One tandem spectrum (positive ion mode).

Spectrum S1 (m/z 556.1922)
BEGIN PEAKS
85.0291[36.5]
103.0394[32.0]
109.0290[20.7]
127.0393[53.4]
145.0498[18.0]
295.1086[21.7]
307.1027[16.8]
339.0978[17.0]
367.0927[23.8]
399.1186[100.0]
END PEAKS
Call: Fragments with one fitting formula: 145.0498 C6H9O4+, 127.0393 C6H7O3+, 109.0290 C6H5O2+, 103.0394 C4H7O3+, 85.0291 C4H5O2+. Tentative formulas, best first: C27H30N3O10+ 0.28. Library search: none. CE 27.5.

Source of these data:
Study organism: Astragalus membranaceus
Instrument: Q Exactive
Study: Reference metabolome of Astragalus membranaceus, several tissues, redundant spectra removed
